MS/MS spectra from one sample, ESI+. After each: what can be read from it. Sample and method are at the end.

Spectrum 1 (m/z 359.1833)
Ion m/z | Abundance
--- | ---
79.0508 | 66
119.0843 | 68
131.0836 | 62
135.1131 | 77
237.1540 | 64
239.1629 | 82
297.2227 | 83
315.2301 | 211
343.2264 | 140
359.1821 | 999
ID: Fragments with one fitting formula: 119.0843 C9H11+. Observed at 3.5 min.

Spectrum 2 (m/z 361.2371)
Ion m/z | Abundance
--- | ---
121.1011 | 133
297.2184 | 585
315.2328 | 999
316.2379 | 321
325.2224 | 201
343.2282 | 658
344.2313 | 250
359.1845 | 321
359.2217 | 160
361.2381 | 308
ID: Likely formula C22H32O4 ([M+H]+, ion C22H33O4+). Observed at 3.5 min.

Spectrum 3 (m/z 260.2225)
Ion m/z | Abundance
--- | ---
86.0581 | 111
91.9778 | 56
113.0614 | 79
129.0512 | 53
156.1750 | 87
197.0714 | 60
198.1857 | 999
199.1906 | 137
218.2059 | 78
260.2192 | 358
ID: Best ion formula, uncertain: C14H30NO3+. This scan alone may not settle the call. Observed at 3.4 min.

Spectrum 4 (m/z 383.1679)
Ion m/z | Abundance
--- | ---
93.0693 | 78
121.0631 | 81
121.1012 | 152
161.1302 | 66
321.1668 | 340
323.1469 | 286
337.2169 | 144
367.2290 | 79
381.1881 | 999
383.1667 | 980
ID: Likely formula C17H28O8 ([M+Na]+, ion C17H28NaO8+). Observed at 3.4 min.

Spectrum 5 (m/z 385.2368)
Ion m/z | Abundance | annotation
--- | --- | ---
95.0486 | 134 | C6H7O+
121.0646 | 338 | C8H9O+
147.0797 | 181 | C10H11O+
159.0794 | 142 | C11H11O+
173.0963 | 216 | C12H13O+
323.1502 | 287 | 
367.2227 | 152 | C24H31O3+ (H2O lost)
368.2300 | 145 | 
383.1700 | 422 | 
385.2374 | 999 | precursor
ID: Best ion formula, uncertain: C24H33O4+. Observed at 3.5 min.
Possible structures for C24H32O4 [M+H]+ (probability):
CC(=O)OC1CC2C(CCC3=CC(=O)C=CC32C)C2CCC(C(C)C=O)C12C 0.04
CC12C=CC(=O)C=C1CCC1C2CCC2(C)C1C1CCC1C2(O)CCC(=O)O 0.04
CC12CCC(=O)C=C1C=CC1C2CCC2(C)C1C1CCC1C2(O)CCC(=O)O 0.03
something else 0.89

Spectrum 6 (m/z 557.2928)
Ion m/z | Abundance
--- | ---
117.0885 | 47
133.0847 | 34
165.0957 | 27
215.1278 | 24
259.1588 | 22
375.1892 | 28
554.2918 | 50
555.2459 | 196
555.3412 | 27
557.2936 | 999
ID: Unassigned. Observed at 3.5 min.

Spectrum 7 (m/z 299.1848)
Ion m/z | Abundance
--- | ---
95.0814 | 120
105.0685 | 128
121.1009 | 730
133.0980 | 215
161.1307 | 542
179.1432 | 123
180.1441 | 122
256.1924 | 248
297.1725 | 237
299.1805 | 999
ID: Fragments with one fitting formula: 121.1009 C9H13+, 105.0685 C8H9+. Observed at 3.4 min.

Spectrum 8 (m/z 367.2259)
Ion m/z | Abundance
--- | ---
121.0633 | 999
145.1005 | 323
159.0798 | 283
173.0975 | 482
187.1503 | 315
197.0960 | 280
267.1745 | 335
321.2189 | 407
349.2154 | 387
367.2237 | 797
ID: Composition C24H31O3+; not identified further. Observed at 3.4 min.

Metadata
Source: Homo sapiens
MS platform: maXis
Material: feces (swab extract)
Extract: 90% ethanol
Study: AMG 500 09202016
Keywords: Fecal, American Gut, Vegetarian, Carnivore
